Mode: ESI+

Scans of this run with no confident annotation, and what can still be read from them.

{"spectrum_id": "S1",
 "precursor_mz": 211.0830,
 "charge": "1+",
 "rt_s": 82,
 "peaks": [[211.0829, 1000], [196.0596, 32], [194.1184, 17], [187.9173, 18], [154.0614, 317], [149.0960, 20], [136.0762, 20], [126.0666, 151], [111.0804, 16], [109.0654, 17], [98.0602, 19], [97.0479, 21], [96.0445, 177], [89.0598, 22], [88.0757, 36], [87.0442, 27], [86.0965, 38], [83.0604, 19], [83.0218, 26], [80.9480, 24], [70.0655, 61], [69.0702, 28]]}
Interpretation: Tentatively 1,3,7-trimethyluric acid, Cn1c(=O)c2c(nc(O)n2C)n(C)c1=O or a related isomer (C8H10N4O3, [M+H]+). Likely class: Imidazopyrimidines. Confidence 0.54.
Ranked candidates for C8H10N4O3 [M+H]+: 1,3,7-trimethyluric acid, Cn1c(=O)c2c(nc(O)n2C)n(C)c1=O: 0.44; 1,7,9-trimethyl-3H-purine-2,6,8-trione, Cn1c(=O)[nH]c2c(c1=O)n(C)c(=O)n2C: 0.16; 1,3,9-trimethyluric acid, Cn1c(=O)c2[nH]c(=O)n(C)c2n(C)c1=O: 0.09; other: 0.31

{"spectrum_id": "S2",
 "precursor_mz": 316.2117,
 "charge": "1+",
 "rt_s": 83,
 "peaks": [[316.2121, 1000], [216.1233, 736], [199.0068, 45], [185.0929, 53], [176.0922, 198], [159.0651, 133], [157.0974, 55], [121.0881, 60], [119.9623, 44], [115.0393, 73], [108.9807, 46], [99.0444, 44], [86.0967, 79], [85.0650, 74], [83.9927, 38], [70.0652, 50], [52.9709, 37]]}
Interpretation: [M+H]+ of C16H29NO5; best candidate, uncertain: COC(=O)CCC(=O)OCCN1C(C)(C)CC(O)CC1(C)C. Confidence 0.61.
Ranked candidates for C16H29NO5 [M+H]+: COC(=O)CCC(=O)OCCN1C(C)(C)CC(O)CC1(C)C: 0.61; C=C(CC(=O)OC)OOCCN1C(C)(C)CC(O)CC1(C)C: 0.06; COC(=O)CCC(=O)OCCN1C(C)(C)CCC(O)C1(C)C: 0.03; other: 0.30

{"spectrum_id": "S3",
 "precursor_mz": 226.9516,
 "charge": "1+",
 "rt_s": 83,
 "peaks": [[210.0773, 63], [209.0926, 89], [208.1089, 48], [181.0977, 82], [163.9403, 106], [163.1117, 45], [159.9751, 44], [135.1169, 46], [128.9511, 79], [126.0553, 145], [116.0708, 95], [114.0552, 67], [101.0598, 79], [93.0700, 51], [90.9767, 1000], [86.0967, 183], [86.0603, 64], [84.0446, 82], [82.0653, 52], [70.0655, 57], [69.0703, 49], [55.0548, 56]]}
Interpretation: Reads as salt cluster ion (C3HO4F3Na3+). A better scan would help confirm this. Confidence 0.95.

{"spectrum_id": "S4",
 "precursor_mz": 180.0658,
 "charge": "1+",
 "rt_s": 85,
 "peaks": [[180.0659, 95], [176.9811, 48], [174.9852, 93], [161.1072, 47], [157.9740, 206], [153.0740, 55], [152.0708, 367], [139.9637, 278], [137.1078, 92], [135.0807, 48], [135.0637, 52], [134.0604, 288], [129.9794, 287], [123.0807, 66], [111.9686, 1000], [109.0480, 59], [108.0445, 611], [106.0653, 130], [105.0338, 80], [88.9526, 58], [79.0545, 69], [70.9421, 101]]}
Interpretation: Precursor loses CO to 152.0708, CH2O2 to 134.0604, C2H2O3 to 106.0653. The ion is C9H10NO3+. Much of the strong signal is not assigned to this ion.

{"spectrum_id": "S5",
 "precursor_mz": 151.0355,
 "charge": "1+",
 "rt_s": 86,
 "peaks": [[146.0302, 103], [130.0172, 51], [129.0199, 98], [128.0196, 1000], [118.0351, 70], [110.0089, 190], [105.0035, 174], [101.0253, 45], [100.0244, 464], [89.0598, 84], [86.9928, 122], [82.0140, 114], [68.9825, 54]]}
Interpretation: Reads as magnesium adduct ion (MgC5H7N2O2+). Confidence 0.79.

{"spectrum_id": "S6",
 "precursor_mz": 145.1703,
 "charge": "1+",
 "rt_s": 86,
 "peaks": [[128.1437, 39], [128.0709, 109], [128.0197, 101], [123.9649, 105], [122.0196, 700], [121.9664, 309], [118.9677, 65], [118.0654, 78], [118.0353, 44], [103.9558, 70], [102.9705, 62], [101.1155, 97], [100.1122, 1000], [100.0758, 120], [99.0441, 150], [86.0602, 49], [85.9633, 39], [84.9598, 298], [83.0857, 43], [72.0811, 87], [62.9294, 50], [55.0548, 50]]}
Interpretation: Precursor loses C2H7N to 100.1122. Likely formula C8H20N2 ([M+H]+, ion C8H21N2+). Much of the strong signal is not assigned to this ion.

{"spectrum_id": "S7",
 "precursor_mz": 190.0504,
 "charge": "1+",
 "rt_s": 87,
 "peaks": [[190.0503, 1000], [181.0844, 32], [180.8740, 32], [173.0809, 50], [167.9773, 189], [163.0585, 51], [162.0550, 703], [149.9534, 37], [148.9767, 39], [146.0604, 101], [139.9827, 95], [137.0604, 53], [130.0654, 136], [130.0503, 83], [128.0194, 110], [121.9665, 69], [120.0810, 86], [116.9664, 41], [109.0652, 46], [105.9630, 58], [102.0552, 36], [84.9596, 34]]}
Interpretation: Precursor loses CO to 162.0550, CO2 to 146.0604. [M+H]+ of C10H7NO3, probably Kynurenic acid, O=C(O)c1cc(=O)c2ccccc2[nH]1. Likely class: Quinolines and derivatives. Confidence 0.76.
Ranked candidates for C10H7NO3 [M+H]+: Kynurenic acid, O=C(O)c1cc(=O)c2ccccc2[nH]1: 0.76; other: 0.24

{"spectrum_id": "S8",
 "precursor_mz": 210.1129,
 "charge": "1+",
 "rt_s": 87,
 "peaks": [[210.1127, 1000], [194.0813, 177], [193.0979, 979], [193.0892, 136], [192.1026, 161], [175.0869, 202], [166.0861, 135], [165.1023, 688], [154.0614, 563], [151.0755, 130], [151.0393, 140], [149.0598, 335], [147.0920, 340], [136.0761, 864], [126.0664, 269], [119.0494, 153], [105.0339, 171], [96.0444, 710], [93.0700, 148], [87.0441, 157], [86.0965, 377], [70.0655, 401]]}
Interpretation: Precursor loses H2O to 192.1026, C3H9N to 151.0393, C3H9NO2 to 119.0494. Likely formula C11H15NO3 ([M+H]+, ion C11H16NO3+). Confidence 0.86.

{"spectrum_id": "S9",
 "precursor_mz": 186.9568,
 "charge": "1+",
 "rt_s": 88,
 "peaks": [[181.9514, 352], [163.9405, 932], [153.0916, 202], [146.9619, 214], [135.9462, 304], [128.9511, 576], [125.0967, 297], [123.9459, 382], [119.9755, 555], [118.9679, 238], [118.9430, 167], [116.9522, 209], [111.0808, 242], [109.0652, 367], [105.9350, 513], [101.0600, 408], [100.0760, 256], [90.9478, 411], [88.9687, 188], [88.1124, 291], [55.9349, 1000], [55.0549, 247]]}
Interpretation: Reads as inorganic or metal-containing ion. Confidence 0.80.

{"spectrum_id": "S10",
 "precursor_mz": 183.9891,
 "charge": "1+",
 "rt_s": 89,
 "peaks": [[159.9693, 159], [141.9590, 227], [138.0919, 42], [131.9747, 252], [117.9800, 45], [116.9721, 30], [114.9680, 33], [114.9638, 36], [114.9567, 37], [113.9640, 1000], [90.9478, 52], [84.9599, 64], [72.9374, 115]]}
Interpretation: Reads as inorganic or metal-containing ion. Confidence 0.80.

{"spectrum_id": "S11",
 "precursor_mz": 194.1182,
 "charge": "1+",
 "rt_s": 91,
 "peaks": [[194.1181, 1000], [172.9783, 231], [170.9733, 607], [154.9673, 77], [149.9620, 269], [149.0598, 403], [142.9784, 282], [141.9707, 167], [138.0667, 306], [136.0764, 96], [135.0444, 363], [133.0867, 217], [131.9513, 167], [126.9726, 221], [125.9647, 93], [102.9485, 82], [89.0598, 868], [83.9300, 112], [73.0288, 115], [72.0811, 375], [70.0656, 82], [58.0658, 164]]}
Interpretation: Precursor loses C2H7N to 149.0598, C3H9N to 135.0444. The ion is C11H16NO2+. A better scan would help confirm this.

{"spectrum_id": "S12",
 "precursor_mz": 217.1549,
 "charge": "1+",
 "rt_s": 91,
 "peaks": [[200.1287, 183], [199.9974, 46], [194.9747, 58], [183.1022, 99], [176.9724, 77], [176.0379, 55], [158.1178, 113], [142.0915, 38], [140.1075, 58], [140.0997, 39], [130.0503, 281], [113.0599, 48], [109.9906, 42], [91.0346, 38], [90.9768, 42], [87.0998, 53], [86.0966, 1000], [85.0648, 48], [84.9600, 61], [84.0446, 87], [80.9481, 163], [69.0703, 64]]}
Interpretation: Precursor loses NH3 to 200.1287. Likely formula C10H20N2O3 ([M+H]+, ion C10H21N2O3+). Likely class: Carboxylic acids and derivatives. Confidence 0.83.

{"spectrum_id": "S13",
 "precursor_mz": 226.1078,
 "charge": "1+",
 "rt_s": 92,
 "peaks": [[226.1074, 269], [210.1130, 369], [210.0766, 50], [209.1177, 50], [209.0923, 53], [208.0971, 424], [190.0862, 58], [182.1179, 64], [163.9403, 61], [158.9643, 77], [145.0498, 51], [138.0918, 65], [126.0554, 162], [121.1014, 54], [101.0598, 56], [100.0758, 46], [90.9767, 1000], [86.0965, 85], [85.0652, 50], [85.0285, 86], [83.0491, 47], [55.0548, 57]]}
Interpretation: Precursor loses H2O to 208.0971. The ion is C11H16NO4+. A better scan would help confirm this.

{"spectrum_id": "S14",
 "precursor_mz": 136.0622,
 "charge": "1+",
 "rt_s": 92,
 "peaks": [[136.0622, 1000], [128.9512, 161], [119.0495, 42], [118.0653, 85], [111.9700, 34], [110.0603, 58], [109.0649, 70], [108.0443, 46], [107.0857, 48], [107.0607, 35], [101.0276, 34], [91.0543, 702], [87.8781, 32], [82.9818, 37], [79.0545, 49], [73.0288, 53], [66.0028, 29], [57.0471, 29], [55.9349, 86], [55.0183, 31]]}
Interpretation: Best ion formula, uncertain: C5H6N5+.

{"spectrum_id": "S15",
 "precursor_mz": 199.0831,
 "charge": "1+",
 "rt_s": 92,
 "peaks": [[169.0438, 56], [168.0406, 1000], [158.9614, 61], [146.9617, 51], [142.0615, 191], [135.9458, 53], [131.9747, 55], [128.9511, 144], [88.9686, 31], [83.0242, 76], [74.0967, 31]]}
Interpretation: Precursor loses CH5N to 168.0406. Likely formula C7H10N4O3 ([M+H]+, ion C7H11N4O3+). Confidence 0.77.
